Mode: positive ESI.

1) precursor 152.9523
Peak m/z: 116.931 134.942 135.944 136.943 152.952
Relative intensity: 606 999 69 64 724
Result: Reads as inorganic or metal-containing ion. Retention 3 s.

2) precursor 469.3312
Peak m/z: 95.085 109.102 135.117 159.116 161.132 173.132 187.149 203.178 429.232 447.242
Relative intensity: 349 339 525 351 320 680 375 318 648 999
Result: Composition C30H45O4+; not identified further. Likely class: Prenol lipids. Retention 363 s.
Peaks:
95.085 = C7H11+
109.102 = C8H13+
135.117 = C10H15+
159.116 = C12H15+
161.132 = C12H17+
173.132 = C13H17+
187.149 = C14H19+

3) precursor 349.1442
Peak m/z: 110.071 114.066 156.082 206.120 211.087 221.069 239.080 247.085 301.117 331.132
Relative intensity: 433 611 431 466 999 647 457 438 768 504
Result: By mass alone: 110.071 C5H8N3+. Commonly read as 110.071 (histidine immonium), though other structures fit. No confident formula. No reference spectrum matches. Retention 203 s.

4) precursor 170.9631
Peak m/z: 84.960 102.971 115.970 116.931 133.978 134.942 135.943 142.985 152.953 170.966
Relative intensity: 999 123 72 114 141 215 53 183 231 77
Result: Reads as inorganic or metal-containing ion. Retention 130 s.

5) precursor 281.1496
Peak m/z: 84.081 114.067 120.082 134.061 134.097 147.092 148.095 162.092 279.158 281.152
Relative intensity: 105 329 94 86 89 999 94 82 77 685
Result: By mass alone: 147.092 C9H11N2+, 134.097 C9H12N+, 84.081 C5H10N+. No confident formula. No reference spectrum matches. Retention 194 s.

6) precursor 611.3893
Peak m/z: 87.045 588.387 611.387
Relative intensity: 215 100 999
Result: Reads as siloxane background ion. This scan alone may not settle the call. Retention 550 s.

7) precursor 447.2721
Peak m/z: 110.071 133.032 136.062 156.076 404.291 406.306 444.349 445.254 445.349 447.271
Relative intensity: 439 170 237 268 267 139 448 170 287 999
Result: By mass alone: 156.076 C6H10N3O2+, 136.062 C5H6N5+, 110.071 C5H8N3+. Commonly read as 136.062 (protonated adenine), 110.071 (histidine immonium), though other structures fit. No confident formula. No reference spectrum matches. Retention 283 s.

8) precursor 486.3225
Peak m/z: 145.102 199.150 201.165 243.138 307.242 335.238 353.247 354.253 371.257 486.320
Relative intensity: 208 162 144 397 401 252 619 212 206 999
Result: Ion formula probably C29H44NO5+. This scan alone may not settle the call. Retention 290 s.
Peaks:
145.102 = C11H13+
201.165 = C15H21+
243.138 = C16H19O2+
307.242 = C23H31+
335.238 = C24H31O+
353.247 = C24H33O2+
486.320 = C29H44NO5+ precursor

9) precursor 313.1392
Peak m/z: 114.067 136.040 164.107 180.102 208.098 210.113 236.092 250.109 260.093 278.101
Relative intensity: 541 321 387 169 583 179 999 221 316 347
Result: Ion formula probably C14H21N2O6+. This scan alone may not settle the call. Retention 209 s.
Peaks:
136.040 = C7H6NO2+
164.107 = C10H14NO+
180.102 = C10H14NO2+
208.098 = C11H14NO3+
210.113 = C11H16NO3+
236.092 = C12H14NO4+ (loss of C2H7NO2)
260.093 = C14H14NO4+ (loss of 2 H2O + NH3)

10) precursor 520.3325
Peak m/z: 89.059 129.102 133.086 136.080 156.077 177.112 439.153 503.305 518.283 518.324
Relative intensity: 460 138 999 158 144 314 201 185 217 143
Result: [M+NH4]+ of C22H46O12, probably undecaethylene glycol, OCCOCCOCCOCCOCCOCCOCCOCCOCCOCCOCCO. Likely class: Organooxygen compounds. Retention 227 s.
Possible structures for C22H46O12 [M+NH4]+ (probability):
undecaethylene glycol, OCCOCCOCCOCCOCCOCCOCCOCCOCCOCCOCCO, p=74%
something else, p=26%
Peaks:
89.059 = C4H9O2+
133.086 = C6H13O3+
177.112 = C8H17O4+
503.305 = C22H47O12+ (loss of NH3)

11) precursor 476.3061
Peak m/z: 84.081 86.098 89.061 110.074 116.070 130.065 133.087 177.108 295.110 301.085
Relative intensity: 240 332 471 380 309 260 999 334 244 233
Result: Ion formula probably C20H46NO11+. Retention 222 s.

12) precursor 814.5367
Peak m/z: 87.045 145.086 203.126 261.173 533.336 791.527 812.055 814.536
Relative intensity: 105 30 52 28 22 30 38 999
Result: By mass alone: 145.086 C7H13O3+, 87.045 C4H7O2+. No confident formula. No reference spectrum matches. Retention 619 s.

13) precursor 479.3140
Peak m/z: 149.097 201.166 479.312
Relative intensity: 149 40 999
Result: Ion formula probably C29H44NaO4+. Another ion of the same compound would help confirm this. Retention 402 s.
Peaks:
149.097 = C10H13O+
479.312 = C29H44NaO4+ precursor

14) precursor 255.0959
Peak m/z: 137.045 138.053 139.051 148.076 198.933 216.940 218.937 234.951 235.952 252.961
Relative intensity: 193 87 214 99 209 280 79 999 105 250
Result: By mass alone: 139.051 C6H7N2O2+. No confident formula. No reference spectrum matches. Retention 42 s.

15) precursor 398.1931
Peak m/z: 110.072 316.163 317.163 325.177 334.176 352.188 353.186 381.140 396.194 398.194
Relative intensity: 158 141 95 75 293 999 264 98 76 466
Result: Neutral losses: CH2O2 to 352.188, CH2O2 + H2O to 334.176. By mass alone: 110.072 C5H8N3+. Commonly read as 110.072 (histidine immonium), though other structures fit. Ranked ion formulas (unconfirmed): C18H28N3O7+ (54% of fragment height). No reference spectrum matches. Retention 204 s.

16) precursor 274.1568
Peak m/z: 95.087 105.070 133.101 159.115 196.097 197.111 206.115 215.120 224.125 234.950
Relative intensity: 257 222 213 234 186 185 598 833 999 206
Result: By mass alone: 105.070 C8H9+. No confident formula. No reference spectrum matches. Retention 324 s.

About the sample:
Source: Mus musculus
Instrument: maXis
Preparation in this study: C18 reversed-phase UHPLC, Bruker maXis Impact QTOF, positive polarity LC-MS/MS.
Sample: method: C18 reversed-phase UHPLC, positive mode, maXis Impact
Study: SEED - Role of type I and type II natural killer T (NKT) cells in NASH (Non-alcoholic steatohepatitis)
